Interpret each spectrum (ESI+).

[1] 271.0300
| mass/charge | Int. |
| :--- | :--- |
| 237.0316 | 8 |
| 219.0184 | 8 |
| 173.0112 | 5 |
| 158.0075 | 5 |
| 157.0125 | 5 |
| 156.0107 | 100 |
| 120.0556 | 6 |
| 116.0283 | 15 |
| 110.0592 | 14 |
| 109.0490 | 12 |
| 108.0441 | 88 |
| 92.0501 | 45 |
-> Formula: undetermined. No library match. tR 3.0 min.

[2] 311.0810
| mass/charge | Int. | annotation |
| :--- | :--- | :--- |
| 311.0798 | 28 | C12H15N4O4S+ precursor |
| 245.1024 | 13 | C12H13N4O2+ (loss of H2O2S) |
| 230.0787 | 9 |  |
| 218.0214 | 10 |  |
| 173.0611 | 9 |  |
| 157.0783 | 11 |  |
| 157.0142 | 6 |  |
| 156.0765 | 100 | C6H10N3O2+ from *Nc1cc(OC)nc(OC)n1 |
| 156.0113 | 52 | C6H6NO2S+ from *S(=O)(=O)c1ccc(N)cc1 |
| 155.0683 | 15 | C6H9N3O2+• |
| 154.0598 | 8 |  |
| 149.0592 | 4 |  |
| 108.0445 | 29 | C6H6NO+ |
| 92.0493 | 8 | C6H6N+ from *c1ccc(N)cc1 |
-> [M+H]+ of C12H14N4O4S, probably Sulfadimethoxine, COc1cc(NS(=O)(=O)c2ccc(N)cc2)nc(OC)n1. Likely class: Benzene and substituted derivatives. tR 4.4 min.
Possible structures for C12H14N4O4S [M+H]+ (probability): Sulfadimethoxine, COc1cc(NS(=O)(=O)c2ccc(N)cc2)nc(OC)n1 (79%); sulphamoprine, COc1cc(OC)nc(NS(=O)(=O)c2ccc(N)cc2)n1 (9%); Sulfadoxine, COc1ncnc(NS(=O)(=O)c2ccc(N)cc2)c1OC (5%); something else (7%)

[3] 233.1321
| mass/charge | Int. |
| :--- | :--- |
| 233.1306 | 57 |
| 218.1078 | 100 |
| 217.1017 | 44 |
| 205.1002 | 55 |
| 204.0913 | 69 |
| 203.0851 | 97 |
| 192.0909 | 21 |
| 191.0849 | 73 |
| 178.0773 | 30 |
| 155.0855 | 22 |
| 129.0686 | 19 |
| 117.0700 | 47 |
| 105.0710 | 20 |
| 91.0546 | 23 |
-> Neutral losses: C2H4 to 205.1002, C3H6 to 191.0849, C6H6 to 155.0855. By mass alone: 155.0855 C12H11+, 117.0700 C9H9+, 91.0546 C7H7+. Commonly read as 91.0546 (benzyl or tropylium), though other structures fit. Tentative formulas, best first: C10H21N2O2S+ (score 0.15, explains 66%). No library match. tR 5.1 min.

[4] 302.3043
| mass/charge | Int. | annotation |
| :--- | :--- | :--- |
| 302.3056 | 100 | C18H40NO2+ precursor |
| 284.2942 | 18 | C18H38NO+ (loss of H2O) |
| 106.0866 | 11 | C4H12NO2+ |
| 102.1008 | 5 |  |
| 88.0766 | 8 | C4H10NO+ |
-> C18H40NO2+; most likely C18H39NO2 as [M+H]+. No structure assigned. tR 6.4 min.
Possible structures for C18H39NO2 [M+H]+ (probability): 2,2'-(Tetradecylimino)diethanol, CCCCCCCCCCCCCCN(CCO)CCO (24%); something else (76%)

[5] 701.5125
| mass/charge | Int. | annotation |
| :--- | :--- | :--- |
| 577.5128 | 7 |  |
| 576.5074 | 38 |  |
| 575.5040 | 100 | C37H67O4+ |
| 573.4897 | 4 | C37H65O4+ |
| 337.2722 | 7 |  |
| 314.2798 | 3 |  |
| 313.2748 | 11 | C19H37O3+ |
| 263.2392 | 6 |  |
| 239.2384 | 6 |  |
| 201.0514 | 3 |  |
| 183.0411 | 11 | C5H12O5P+ |
| 161.1317 | 3 |  |
| 123.1190 | 3 |  |
| 95.0855 | 3 |  |
-> C39H74O8P+; most likely C39H73O8P as [M+H]+. No structure assigned. Likely class: Glycerophospholipids. tR 8.7 min.
Possible structures for C39H73O8P [M+H]+ (probability): 1-palmitoyl-2-linoleoyl-glycero-3-phosphoethanol, CCCCCC=CCC=CCCCCCCCC(=O)OC(COC(=O)CCCCCCCCCCCCCCC)COP(=O)(O)OCC (30%); CCCCCC=CCC=CCCCCCCCC(=O)OCC(COP(=O)(O)OCC)OC(=O)CCCCCCCCCCCCCCC (13%); CCCCCC=CCC=CCCCCCCCC(=O)OC(COC(=O)C(C)CCCCCCCCCCCCC)COP(=O)(O)OCC (3%); something else (54%)

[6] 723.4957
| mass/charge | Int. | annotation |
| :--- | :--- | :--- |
| 723.4941 | 86 | C39H73NaO8P+ precursor |
| 602.5230 | 8 |  |
| 601.5158 | 17 | C37H70NaO4+ |
| 599.5052 | 18 |  |
| 598.4868 | 14 |  |
| 597.4864 | 55 |  |
| 576.5039 | 17 |  |
| 575.5009 | 30 | C35H68NaO4+ |
| 552.5024 | 23 |  |
| 551.5049 | 57 | C35H67O4+ |
| 467.2589 | 11 |  |
| 313.2757 | 9 |  |
| 167.0104 | 13 |  |
| 148.9967 | 100 | C2H7NaO4P+ |
-> Tentatively CCCCCC=CCC=CCCCCCCCC(=O)OCC(COP(=O)(O)OCC)OC(=O)CCCCCCCCCCCCCCC or a related isomer (C39H73O8P, [M+Na]+). Likely class: Glycerophospholipids. tR 8.9 min.
Possible structures for C39H73O8P [M+Na]+ (probability): 1-palmitoyl-2-linoleoyl-glycero-3-phosphoethanol, CCCCCC=CCC=CCCCCCCCC(=O)OC(COC(=O)CCCCCCCCCCCCCCC)COP(=O)(O)OCC (30%); CCCCCC=CCC=CCCCCCCCC(=O)OCC(COP(=O)(O)OCC)OC(=O)CCCCCCCCCCCCCCC (20%); CCCCCC=CCC=CCCCCCCCC(=O)OC(COC(=O)C(C)CCCCCCCCCCCCC)COP(=O)(O)OCC (4%); something else (46%)

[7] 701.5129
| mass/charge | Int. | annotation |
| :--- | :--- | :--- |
| 577.5128 | 8 |  |
| 576.5080 | 39 |  |
| 575.5039 | 100 | C37H67O4+ |
| 337.2722 | 4 |  |
| 313.2725 | 10 | C19H37O3+ |
| 263.2346 | 5 |  |
| 239.2379 | 8 | C16H31O+ |
| 183.0404 | 8 |  |
| 151.1473 | 3 |  |
| 137.1324 | 4 |  |
| 123.1169 | 3 |  |
| 109.1013 | 4 |  |
| 95.0867 | 3 |  |
| 81.0698 | 3 |  |
-> C39H74O8P+; most likely C39H73O8P as [M+H]+. No structure assigned. Likely class: Glycerophospholipids. tR 9.2 min.
Possible structures for C39H73O8P [M+H]+ (probability): 1-palmitoyl-2-linoleoyl-glycero-3-phosphoethanol, CCCCCC=CCC=CCCCCCCCC(=O)OC(COC(=O)CCCCCCCCCCCCCCC)COP(=O)(O)OCC (30%); CCCCCC=CCC=CCCCCCCCC(=O)OCC(COP(=O)(O)OCC)OC(=O)CCCCCCCCCCCCCCC (13%); CCCCCC=CCC=CCCCCCCCC(=O)OC(COC(=O)C(C)CCCCCCCCCCCCC)COP(=O)(O)OCC (3%); something else (54%)

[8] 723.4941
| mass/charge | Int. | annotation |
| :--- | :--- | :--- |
| 723.4955 | 68 | C39H73NaO8P+ precursor |
| 601.5246 | 11 |  |
| 600.5096 | 6 |  |
| 599.4968 | 17 |  |
| 598.4860 | 26 |  |
| 597.4846 | 53 |  |
| 576.5047 | 12 |  |
| 575.5007 | 39 | C35H68NaO4+ |
| 552.5051 | 13 |  |
| 551.5002 | 39 | C33H68NaO4+ |
| 549.4850 | 9 | C33H66NaO4+ |
| 313.2715 | 6 |  |
| 167.0091 | 11 |  |
| 148.9976 | 100 | C2H7NaO4P+ |
-> Tentatively CCCCCC=CCC=CCCCCCCCC(=O)OCC(COP(=O)(O)OCC)OC(=O)CCCCCCCCCCCCCCC or a related isomer (C39H73O8P, [M+Na]+). Likely class: Glycerophospholipids. tR 9.4 min.
Possible structures for C39H73O8P [M+Na]+ (probability): 1-palmitoyl-2-linoleoyl-glycero-3-phosphoethanol, CCCCCC=CCC=CCCCCCCCC(=O)OC(COC(=O)CCCCCCCCCCCCCCC)COP(=O)(O)OCC (30%); CCCCCC=CCC=CCCCCCCCC(=O)OCC(COP(=O)(O)OCC)OC(=O)CCCCCCCCCCCCCCC (20%); CCCCCC=CCC=CCCCCCCCC(=O)OC(COC(=O)C(C)CCCCCCCCCCCCC)COP(=O)(O)OCC (4%); something else (46%)

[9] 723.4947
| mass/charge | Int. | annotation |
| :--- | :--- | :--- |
| 723.4925 | 90 | C39H73NaO8P+ precursor |
| 601.5209 | 10 |  |
| 599.5021 | 13 | C37H68NaO4+ |
| 598.4893 | 25 |  |
| 597.4854 | 69 |  |
| 576.5062 | 8 |  |
| 575.5026 | 36 |  |
| 552.5059 | 17 |  |
| 551.5041 | 39 | C35H67O4+ |
| 549.4844 | 14 | C33H66NaO4+ |
| 467.2570 | 11 |  |
| 167.0077 | 11 | C2H9NaO5P+ |
| 148.9971 | 100 | C2H7NaO4P+ |
| 109.1007 | 10 | C8H13+ |
-> Tentatively CCCCCC=CCC=CCCCCCCCC(=O)OCC(COP(=O)(O)OCC)OC(=O)CCCCCCCCCCCCCCC or a related isomer (C39H73O8P, [M+Na]+). Likely class: Glycerophospholipids. tR 9.4 min.
Possible structures for C39H73O8P [M+Na]+ (probability): 1-palmitoyl-2-linoleoyl-glycero-3-phosphoethanol, CCCCCC=CCC=CCCCCCCCC(=O)OC(COC(=O)CCCCCCCCCCCCCCC)COP(=O)(O)OCC (30%); CCCCCC=CCC=CCCCCCCCC(=O)OCC(COP(=O)(O)OCC)OC(=O)CCCCCCCCCCCCCCC (20%); CCCCCC=CCC=CCCCCCCCC(=O)OC(COC(=O)C(C)CCCCCCCCCCCCC)COP(=O)(O)OCC (4%); something else (46%)

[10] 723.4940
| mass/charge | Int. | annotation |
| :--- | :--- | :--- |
| 723.4953 | 77 | C39H73NaO8P+ precursor |
| 601.5189 | 10 | C37H70NaO4+ |
| 599.4995 | 16 | C37H68NaO4+ |
| 598.4891 | 23 |  |
| 597.4850 | 51 |  |
| 577.5141 | 7 |  |
| 576.5050 | 12 |  |
| 575.5021 | 30 |  |
| 551.5035 | 23 |  |
| 549.4846 | 17 | C33H66NaO4+ |
| 467.2510 | 9 |  |
| 263.2359 | 7 |  |
| 167.0075 | 11 | C2H9NaO5P+ |
| 148.9976 | 100 | C2H7NaO4P+ |
-> Tentatively CCCCCC=CCC=CCCCCCCCC(=O)OCC(COP(=O)(O)OCC)OC(=O)CCCCCCCCCCCCCCC or a related isomer (C39H73O8P, [M+Na]+). Likely class: Glycerophospholipids. tR 9.6 min.
Possible structures for C39H73O8P [M+Na]+ (probability): 1-palmitoyl-2-linoleoyl-glycero-3-phosphoethanol, CCCCCC=CCC=CCCCCCCCC(=O)OC(COC(=O)CCCCCCCCCCCCCCC)COP(=O)(O)OCC (30%); CCCCCC=CCC=CCCCCCCCC(=O)OCC(COP(=O)(O)OCC)OC(=O)CCCCCCCCCCCCCCC (20%); CCCCCC=CCC=CCCCCCCCC(=O)OC(COC(=O)C(C)CCCCCCCCCCCCC)COP(=O)(O)OCC (4%); something else (46%)

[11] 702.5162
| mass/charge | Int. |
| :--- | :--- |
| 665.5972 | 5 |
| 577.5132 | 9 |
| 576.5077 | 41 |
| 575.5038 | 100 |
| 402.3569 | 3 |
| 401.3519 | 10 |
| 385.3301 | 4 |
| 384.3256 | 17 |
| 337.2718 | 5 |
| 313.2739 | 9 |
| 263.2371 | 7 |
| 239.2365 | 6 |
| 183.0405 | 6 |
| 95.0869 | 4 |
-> C39H74O8P+; most likely C39H73O8P as [M+H]+. No structure assigned. The selected precursor is its M+1 isotope peak. tR 9.6 min.

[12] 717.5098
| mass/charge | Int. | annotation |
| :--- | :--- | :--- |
| 621.4256 | 7 | C36H62O6P+ (loss of C3H12O3) |
| 597.4825 | 9 |  |
| 577.5209 | 13 | C37H69O4+ |
| 576.5042 | 32 |  |
| 575.5029 | 100 | C37H67O4+ |
| 563.3741 | 6 |  |
| 549.4886 | 16 | C35H65O4+ |
| 447.2937 | 15 |  |
| 389.2575 | 6 |  |
| 337.2743 | 6 | C21H37O3+ |
| 239.2358 | 7 |  |
| 183.0390 | 5 |  |
| 148.9977 | 18 |  |
| 99.0815 | 7 |  |
-> Ion formula probably C39H74O9P+. This scan alone may not settle the call. tR 9.7 min.
Possible structures for C39H73O9P [M+H]+ (probability): CCCCCCC=CCCCCCCCCCC(=O)OC(COC(=O)CCCCCCCC=CCCCCCC)COP(=O)(O)OCCO (25%); Phosphatidyl ethanol, CCCCCCC=CCCCCCCCC(=O)OC(COC(=O)CCCCCCCC=CCCCCCCCC)COP(=O)(O)OCCO (18%); something else (57%)

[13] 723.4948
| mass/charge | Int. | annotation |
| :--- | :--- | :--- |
| 723.4928 | 84 | C39H73NaO8P+ precursor |
| 601.5176 | 9 | C37H70NaO4+ |
| 599.4991 | 12 | C37H68NaO4+ |
| 598.4893 | 25 |  |
| 597.4861 | 68 |  |
| 577.5114 | 8 |  |
| 576.5068 | 15 |  |
| 575.5056 | 38 | C37H67O4+ |
| 551.5015 | 14 |  |
| 549.4868 | 12 |  |
| 467.2525 | 14 | C23H41NaO6P+ |
| 239.2361 | 7 | C16H31O+ |
| 167.0077 | 10 | C2H9NaO5P+ |
| 148.9970 | 100 | C2H7NaO4P+ |
-> Tentatively CCCCCC=CCC=CCCCCCCCC(=O)OCC(COP(=O)(O)OCC)OC(=O)CCCCCCCCCCCCCCC or a related isomer (C39H73O8P, [M+Na]+). Likely class: Glycerophospholipids. tR 9.9 min.
Possible structures for C39H73O8P [M+Na]+ (probability): 1-palmitoyl-2-linoleoyl-glycero-3-phosphoethanol, CCCCCC=CCC=CCCCCCCCC(=O)OC(COC(=O)CCCCCCCCCCCCCCC)COP(=O)(O)OCC (30%); CCCCCC=CCC=CCCCCCCCC(=O)OCC(COP(=O)(O)OCC)OC(=O)CCCCCCCCCCCCCCC (20%); CCCCCC=CCC=CCCCCCCCC(=O)OC(COC(=O)C(C)CCCCCCCCCCCCC)COP(=O)(O)OCC (4%); something else (46%)

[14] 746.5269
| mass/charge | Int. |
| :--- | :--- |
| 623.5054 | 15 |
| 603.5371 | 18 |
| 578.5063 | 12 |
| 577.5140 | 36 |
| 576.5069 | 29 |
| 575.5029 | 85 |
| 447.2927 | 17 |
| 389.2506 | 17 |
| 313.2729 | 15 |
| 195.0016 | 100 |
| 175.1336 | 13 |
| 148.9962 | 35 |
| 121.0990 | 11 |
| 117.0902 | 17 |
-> Ion formula probably C36H76NO14+. This spectrum alone may not be enough to confirm it. tR 9.9 min.

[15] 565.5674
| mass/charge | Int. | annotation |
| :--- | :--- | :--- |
| 565.5664 | 4 | C36H73N2O2+ precursor |
| 563.3661 | 6 |  |
| 328.3427 | 9 |  |
| 327.3378 | 32 | C20H43N2O+ |
| 312.3209 | 6 |  |
| 311.3145 | 16 |  |
| 310.3108 | 100 | C20H40NO+ |
| 309.3231 | 13 |  |
| 300.3027 | 5 |  |
| 299.3047 | 27 | C18H39N2O+ |
| 283.2828 | 18 |  |
| 282.2785 | 96 | C18H36NO+ |
| 281.2952 | 17 | C18H37N2+ |
-> Likely N-[2-(hexadecanoylamino)ethyl]octadecanamide, CCCCCCCCCCCCCCCCCC(=O)NCCNC(=O)CCCCCCCCCCCCCCC or a close isomer (C36H72N2O2, [M+H]+). Likely class: Fatty Acyls. tR 10.1 min.
Possible structures for C36H72N2O2 [M+H]+ (probability): N-[2-(hexadecanoylamino)ethyl]octadecanamide, CCCCCCCCCCCCCCCCCC(=O)NCCNC(=O)CCCCCCCCCCCCCCC (73%); something else (27%)

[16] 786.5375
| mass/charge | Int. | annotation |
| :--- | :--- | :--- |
| 786.5375 | 100 | C44H78NNaO7P+ precursor |
| 664.6292 | 3 |  |
| 662.6075 | 3 |  |
| 657.5823 | 4 |  |
| 603.5286 | 5 |  |
| 601.5161 | 2 |  |
| 599.5089 | 3 |  |
| 505.3369 | 3 |  |
| 447.2918 | 3 |  |
| 389.2552 | 3 |  |
| 195.0028 | 6 | C3H9NaO6P+ |
| 185.0745 | 6 |  |
| 184.0726 | 85 |  |
| 124.9983 | 2 |  |
-> Ion formula probably C44H78NNaO7P+. This ion alone may not settle the call. tR 10.2 min.

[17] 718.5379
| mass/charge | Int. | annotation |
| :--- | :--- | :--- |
| 597.4852 | 65 | C32H70O7P+ |
| 577.5176 | 15 | C37H69O4+ |
| 576.5049 | 34 |  |
| 575.5043 | 100 | C37H67O4+ |
| 551.5048 | 5 | C35H67O4+ |
| 549.4891 | 9 | C35H65O4+ |
| 467.2595 | 7 |  |
| 443.2516 | 6 |  |
| 313.2725 | 9 | C19H37O3+ |
| 263.2379 | 8 | C18H31O+ |
| 239.2394 | 7 |  |
| 183.0418 | 5 | C5H12O5P+ |
| 167.0077 | 6 |  |
| 148.9975 | 68 |  |
-> Tentatively 1-palmitoyl-2-linoleoyl-glycero-3-phosphoethanol, CCCCCC=CCC=CCCCCCCCC(=O)OC(COC(=O)CCCCCCCCCCCCCCC)COP(=O)(O)OCC or a related isomer (C39H73O8P, [M+NH4]+). Likely class: Glycerophospholipids. tR 10.2 min.
Possible structures for C39H73O8P [M+NH4]+ (probability): 1-palmitoyl-2-linoleoyl-glycero-3-phosphoethanol, CCCCCC=CCC=CCCCCCCCC(=O)OC(COC(=O)CCCCCCCCCCCCCCC)COP(=O)(O)OCC (70%); CCCCCC=CCC=CCCCCCCCC(=O)OCC(COP(=O)(O)OCC)OC(=O)CCCCCCCCCCCCCCC (8%); something else (22%)

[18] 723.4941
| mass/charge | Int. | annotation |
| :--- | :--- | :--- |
| 723.4954 | 81 | C39H73NaO8P+ precursor |
| 601.5205 | 10 |  |
| 600.5078 | 10 |  |
| 599.5051 | 29 |  |
| 598.4882 | 27 |  |
| 597.4863 | 54 |  |
| 577.5072 | 6 |  |
| 576.5076 | 16 |  |
| 575.5021 | 33 |  |
| 467.2523 | 13 | C23H41NaO6P+ |
| 263.2377 | 5 | C18H31O+ |
| 167.0079 | 14 | C2H9NaO5P+ |
| 148.9966 | 100 | C2H7NaO4P+ |
| 95.0869 | 4 |  |
-> Ion formula probably C39H73NaO8P+. This ion alone may not settle the call. tR 10.4 min.

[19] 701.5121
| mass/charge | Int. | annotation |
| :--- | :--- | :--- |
| 578.5183 | 3 |  |
| 577.5135 | 14 |  |
| 576.5063 | 43 |  |
| 575.5042 | 100 | C37H67O4+ |
| 574.4941 | 3 |  |
| 573.4882 | 8 | C37H65O4+ |
| 337.2733 | 5 | C21H37O3+ |
| 313.2730 | 12 | C19H37O3+ |
| 263.2364 | 8 | C18H31O+ |
| 239.2360 | 6 | C16H31O+ |
| 183.0422 | 11 | C5H12O5P+ |
| 109.1013 | 6 | C8H13+ |
| 95.0857 | 6 | C7H11+ |
| 81.0707 | 3 |  |
-> C39H74O8P+; most likely C39H73O8P as [M+H]+. No structure assigned. Likely class: Glycerophospholipids. tR 10.9 min.
Possible structures for C39H73O8P [M+H]+ (probability): 1-palmitoyl-2-linoleoyl-glycero-3-phosphoethanol, CCCCCC=CCC=CCCCCCCCC(=O)OC(COC(=O)CCCCCCCCCCCCCCC)COP(=O)(O)OCC (30%); CCCCCC=CCC=CCCCCCCCC(=O)OCC(COP(=O)(O)OCC)OC(=O)CCCCCCCCCCCCCCC (13%); CCCCCC=CCC=CCCCCCCCC(=O)OC(COC(=O)C(C)CCCCCCCCCCCCC)COP(=O)(O)OCC (3%); something else (54%)

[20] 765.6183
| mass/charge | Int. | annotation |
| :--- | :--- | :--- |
| 765.6180 | 28 | C53H81O3+ precursor |
| 577.5135 | 17 |  |
| 576.5059 | 27 |  |
| 575.5098 | 9 |  |
| 235.1321 | 10 | C14H19O3+ |
| 207.1015 | 14 | C12H15O3+ |
| 195.0034 | 7 |  |
| 168.0744 | 8 |  |
| 167.0700 | 100 | C9H11O3+ |
| 161.1341 | 8 |  |
| 149.1321 | 14 | C11H17+ |
| 137.1328 | 9 | C10H17+ |
| 123.1141 | 8 |  |
| 109.1015 | 7 | C8H13+ |
-> Ion formula probably C53H81O3+. Likely class: Prenol lipids. tR 10.9 min.
Possible structures for C53H80O3 [M+H]+ (probability): COc1cc(O)c(C)c(CC=C(C)CCC=C(C)CCC=C(C)CCC=C(C)CCC=C(C)CCC=C(C)CCC=C(C)CCC=C(C)C=CC=C(C)C)c1O (in silico) (13%); something else (87%)

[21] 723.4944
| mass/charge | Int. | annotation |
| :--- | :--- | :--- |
| 723.4934 | 74 | C39H73NaO8P+ precursor |
| 721.4778 | 9 |  |
| 601.5179 | 9 | C37H70NaO4+ |
| 600.5052 | 10 |  |
| 599.5042 | 36 | C37H68NaO4+ |
| 598.4907 | 19 |  |
| 597.4863 | 55 |  |
| 577.5115 | 6 |  |
| 576.5057 | 13 |  |
| 575.5055 | 27 | C37H67O4+ |
| 467.2550 | 8 | C23H41NaO6P+ |
| 263.2369 | 6 | C18H31O+ |
| 167.0073 | 14 | C2H9NaO5P+ |
| 148.9973 | 100 | C2H7NaO4P+ |
-> Ion formula probably C39H73NaO8P+. This ion alone may not settle the call. tR 11.0 min.

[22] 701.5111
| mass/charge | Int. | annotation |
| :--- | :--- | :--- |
| 699.4763 | 10 |  |
| 698.9532 | 7 |  |
| 698.4526 | 9 |  |
| 577.5159 | 16 |  |
| 576.5096 | 37 |  |
| 575.5039 | 100 | C37H67O4+ |
| 574.4890 | 10 |  |
| 573.4855 | 11 | C37H65O4+ |
| 337.2785 | 6 |  |
| 313.2753 | 16 | C19H37O3+ |
| 263.2383 | 8 | C18H31O+ |
| 239.2346 | 7 |  |
| 183.0417 | 10 | C5H12O5P+ |
| 135.1172 | 5 | C10H15+ |
-> C39H74O8P+; most likely C39H73O8P as [M+H]+. No structure assigned. Likely class: Glycerophospholipids. tR 11.4 min.
Possible structures for C39H73O8P [M+H]+ (probability): 1-palmitoyl-2-linoleoyl-glycero-3-phosphoethanol, CCCCCC=CCC=CCCCCCCCC(=O)OC(COC(=O)CCCCCCCCCCCCCCC)COP(=O)(O)OCC (30%); CCCCCC=CCC=CCCCCCCCC(=O)OCC(COP(=O)(O)OCC)OC(=O)CCCCCCCCCCCCCCC (13%); CCCCCC=CCC=CCCCCCCCC(=O)OC(COC(=O)C(C)CCCCCCCCCCCCC)COP(=O)(O)OCC (3%); something else (54%)

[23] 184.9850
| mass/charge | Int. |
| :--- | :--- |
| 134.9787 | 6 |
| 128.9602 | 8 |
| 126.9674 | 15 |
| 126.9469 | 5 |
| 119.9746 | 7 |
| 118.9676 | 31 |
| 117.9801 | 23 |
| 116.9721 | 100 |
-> Likely inorganic or metal-containing ion. tR 11.4 min.

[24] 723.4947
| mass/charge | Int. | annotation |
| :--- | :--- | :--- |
| 723.4932 | 86 | C39H73NaO8P+ precursor |
| 721.4722 | 18 |  |
| 599.4999 | 14 | C37H68NaO4+ |
| 598.4893 | 17 |  |
| 597.4857 | 57 |  |
| 595.4638 | 9 |  |
| 577.5166 | 7 | C35H70NaO4+ |
| 576.5026 | 13 |  |
| 575.5046 | 27 | C37H67O4+ |
| 467.2520 | 11 | C23H41NaO6P+ |
| 443.2490 | 6 |  |
| 167.0067 | 13 |  |
| 148.9972 | 100 | C2H7NaO4P+ |
| 109.1018 | 5 | C8H13+ |
-> Tentatively CCCCCC=CCC=CCCCCCCCC(=O)OCC(COP(=O)(O)OCC)OC(=O)CCCCCCCCCCCCCCC or a related isomer (C39H73O8P, [M+Na]+). Likely class: Glycerophospholipids. tR 11.5 min.
Possible structures for C39H73O8P [M+Na]+ (probability): 1-palmitoyl-2-linoleoyl-glycero-3-phosphoethanol, CCCCCC=CCC=CCCCCCCCC(=O)OC(COC(=O)CCCCCCCCCCCCCCC)COP(=O)(O)OCC (30%); CCCCCC=CCC=CCCCCCCCC(=O)OCC(COP(=O)(O)OCC)OC(=O)CCCCCCCCCCCCCCC (20%); CCCCCC=CCC=CCCCCCCCC(=O)OC(COC(=O)C(C)CCCCCCCCCCCCC)COP(=O)(O)OCC (4%); something else (46%)

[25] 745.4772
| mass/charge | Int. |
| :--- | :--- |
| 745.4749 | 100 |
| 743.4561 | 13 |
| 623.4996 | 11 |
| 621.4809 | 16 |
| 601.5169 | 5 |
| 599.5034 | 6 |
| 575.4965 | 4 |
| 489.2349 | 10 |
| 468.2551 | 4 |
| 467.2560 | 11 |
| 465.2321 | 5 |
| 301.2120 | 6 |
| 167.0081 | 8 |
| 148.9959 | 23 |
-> Ion formula probably C41H71NaO8P+. This ion alone may not settle the call. tR 11.6 min.

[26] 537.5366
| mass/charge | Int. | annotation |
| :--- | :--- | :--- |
| 537.5368 | 4 | C34H69N2O2+ precursor |
| 535.3229 | 3 |  |
| 534.5947 | 2 |  |
| 426.7961 | 1 |  |
| 310.3070 | 2 |  |
| 301.3126 | 2 |  |
| 300.3076 | 7 |  |
| 299.3052 | 26 | C18H39N2O+ |
| 284.2830 | 2 |  |
| 283.2822 | 19 |  |
| 282.2787 | 100 | C18H36NO+ |
| 281.2945 | 15 | C18H37N2+ |
| 254.2434 | 1 |  |
-> Tentatively N-[2-(hexadecanoylamino)ethyl]hexadecanamide, CCCCCCCCCCCCCCCC(=O)NCCNC(=O)CCCCCCCCCCCCCCC or a related isomer (C34H68N2O2, [M+H]+). Likely class: Fatty Acyls. tR 12.0 min.
Possible structures for C34H68N2O2 [M+H]+ (probability): N-[2-(hexadecanoylamino)ethyl]hexadecanamide, CCCCCCCCCCCCCCCC(=O)NCCNC(=O)CCCCCCCCCCCCCCC (68%); something else (32%)

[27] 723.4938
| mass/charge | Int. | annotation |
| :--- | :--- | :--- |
| 723.4941 | 65 | C39H73NaO8P+ precursor |
| 721.4816 | 19 |  |
| 685.4362 | 11 |  |
| 599.5039 | 7 | C37H68NaO4+ |
| 598.4900 | 23 |  |
| 597.4836 | 51 |  |
| 595.4666 | 8 |  |
| 577.5181 | 5 |  |
| 576.5062 | 13 |  |
| 575.5031 | 24 |  |
| 467.2499 | 7 |  |
| 443.2566 | 10 | C23H40O6P+ |
| 167.0072 | 13 | C2H9NaO5P+ |
| 148.9972 | 100 | C2H7NaO4P+ |
-> Tentatively CCCCCC=CCC=CCCCCCCCC(=O)OCC(COP(=O)(O)OCC)OC(=O)CCCCCCCCCCCCCCC or a related isomer (C39H73O8P, [M+Na]+). Likely class: Glycerophospholipids. tR 12.1 min.
Possible structures for C39H73O8P [M+Na]+ (probability): 1-palmitoyl-2-linoleoyl-glycero-3-phosphoethanol, CCCCCC=CCC=CCCCCCCCC(=O)OC(COC(=O)CCCCCCCCCCCCCCC)COP(=O)(O)OCC (30%); CCCCCC=CCC=CCCCCCCCC(=O)OCC(COP(=O)(O)OCC)OC(=O)CCCCCCCCCCCCCCC (20%); CCCCCC=CCC=CCCCCCCCC(=O)OC(COC(=O)C(C)CCCCCCCCCCCCC)COP(=O)(O)OCC (4%); something else (46%)

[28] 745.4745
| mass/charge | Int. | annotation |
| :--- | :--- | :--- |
| 745.4749 | 100 | C41H71NaO8P+ precursor |
| 743.4667 | 12 |  |
| 623.4946 | 7 |  |
| 621.4825 | 8 |  |
| 619.4688 | 6 |  |
| 489.2330 | 7 |  |
| 469.2589 | 4 |  |
| 467.2472 | 8 |  |
| 465.2371 | 6 | C23H39NaO6P+ |
| 325.2096 | 7 |  |
| 301.2153 | 5 |  |
| 170.9815 | 5 | C4H5NaO4P+ |
| 148.9994 | 24 |  |
-> C41H71NaO8P+; most likely C41H71O8P as [M+Na]+. No structure assigned. This scan alone may not settle the call. tR 12.2 min.
Possible structures for C41H71O8P [M+Na]+ (probability): CCC=CCC=CCC=CCCCCCCCC(=O)OC(COC(=O)CCCCCCCC=CCC=CCCCCC)COP(=O)(O)OCC (30%); something else (70%)

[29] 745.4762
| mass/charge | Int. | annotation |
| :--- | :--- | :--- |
| 745.4760 | 100 | C41H71NaO8P+ precursor |
| 743.4613 | 5 |  |
| 743.4367 | 4 |  |
| 687.1516 | 5 |  |
| 623.5015 | 6 | C39H68NaO4+ |
| 621.4871 | 7 | C39H66NaO4+ |
| 489.2375 | 12 | C25H39NaO6P+ |
| 467.2506 | 9 |  |
| 465.2381 | 5 | C23H39NaO6P+ |
| 325.2120 | 8 |  |
| 301.2091 | 6 |  |
| 170.9831 | 5 |  |
| 167.0095 | 6 |  |
| 148.9967 | 14 | C2H7NaO4P+ |
-> C41H71NaO8P+; most likely C41H71O8P as [M+Na]+. No structure assigned. Likely class: Glycerophospholipids. This scan alone may not settle the call. tR 12.2 min.
Possible structures for C41H71O8P [M+Na]+ (probability): CCC=CCC=CCC=CCCCCCCCC(=O)OC(COC(=O)CCCCCCCC=CCC=CCCCCC)COP(=O)(O)OCC (30%); something else (70%)

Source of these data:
Instrument: maXis
Study design: Global FoodOmics survey of grain, nut, seed and legume foods, each extracted with ethanol and profiled by untargeted LC-MS/MS. The runs compare food types; no intervention is applied.
Preparation in this study: Standard ethanol extraction; C18 reversed-phase UHPLC; Bruker maXis Impact QTOF, positive polarity LC-MS/MS.
Material: standard mix
Method: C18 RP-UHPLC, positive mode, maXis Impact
Run type: standard
Title: GFOP - Food - Plate11 grain nut
Keywords: Global FoodOmics, GFOP, food, grain, nut, metabolome
Repository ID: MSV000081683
